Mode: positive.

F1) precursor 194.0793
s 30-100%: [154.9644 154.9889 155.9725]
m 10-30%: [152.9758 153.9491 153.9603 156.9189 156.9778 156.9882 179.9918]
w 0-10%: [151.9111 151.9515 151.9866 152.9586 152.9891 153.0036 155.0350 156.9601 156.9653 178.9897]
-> Likely inorganic or metal-containing ion. This scan alone may not settle the call. Estimated probability 0.75. It comes off at 180 s.

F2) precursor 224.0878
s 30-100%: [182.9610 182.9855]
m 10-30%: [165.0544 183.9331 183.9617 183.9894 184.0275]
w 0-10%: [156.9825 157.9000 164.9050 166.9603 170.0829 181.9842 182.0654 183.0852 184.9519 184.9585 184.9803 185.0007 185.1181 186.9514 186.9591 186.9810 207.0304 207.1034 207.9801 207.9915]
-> Likely inorganic or metal-containing ion. Estimated probability 0.80. It comes off at 180 s.

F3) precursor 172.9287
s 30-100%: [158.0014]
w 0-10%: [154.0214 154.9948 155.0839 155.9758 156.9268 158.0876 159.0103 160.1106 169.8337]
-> Likely inorganic or metal-containing ion. This scan alone may not settle the call. Estimated probability 0.78. It comes off at 180 s.

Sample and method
Species: Zostera marina
Study design: Eelgrass (Zostera marina) leaf surface and whole tissue metabolites were compared across extraction methods by LC-MS/MS to understand chemical defence against epiphytic yeasts. Surface extracts were obtained by C18 adsorption or isopropanol dipping, and whole leaf extracts by methanol extraction before and after surface removal.
Sample metadata: material: leaf; extract: leaf surface, isopropanol dipping; method: UPLC-QTOF DDA MS/MS, 1 uL injection
Project: Zostera 171106 CDWpeak 150-1200mz
MassIVE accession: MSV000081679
